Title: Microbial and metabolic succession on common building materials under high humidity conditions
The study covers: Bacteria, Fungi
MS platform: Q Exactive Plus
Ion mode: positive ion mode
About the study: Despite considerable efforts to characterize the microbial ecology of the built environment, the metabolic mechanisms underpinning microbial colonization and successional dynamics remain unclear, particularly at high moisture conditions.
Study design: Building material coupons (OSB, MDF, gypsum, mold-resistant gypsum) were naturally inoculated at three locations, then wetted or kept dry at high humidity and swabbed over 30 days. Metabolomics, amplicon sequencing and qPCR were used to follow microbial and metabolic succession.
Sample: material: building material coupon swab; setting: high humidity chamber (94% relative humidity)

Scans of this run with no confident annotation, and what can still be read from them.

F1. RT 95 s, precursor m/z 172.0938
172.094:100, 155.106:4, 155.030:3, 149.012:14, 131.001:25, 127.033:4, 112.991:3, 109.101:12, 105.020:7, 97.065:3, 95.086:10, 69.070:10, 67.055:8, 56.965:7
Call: Ion formula probably C6H15NNaO3+. This ion alone may not settle the call.

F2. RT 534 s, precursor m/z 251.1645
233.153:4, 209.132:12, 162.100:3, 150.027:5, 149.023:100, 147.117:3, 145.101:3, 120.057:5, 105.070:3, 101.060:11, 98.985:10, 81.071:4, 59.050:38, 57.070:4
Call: Ion C15H23O3+, likely [M+H]+ of C15H22O3; structure open. Much of the strong signal is not assigned to this ion.

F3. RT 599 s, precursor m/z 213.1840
127.112:100 "C8H15O+ (C5H10O lost)", 109.101:80 "C8H13+", 95.086:45 "C7H11+", 81.070:30 "C6H9+"
Call: Ion C13H25O2+, likely [M+H]+ of C13H24O2; structure open.
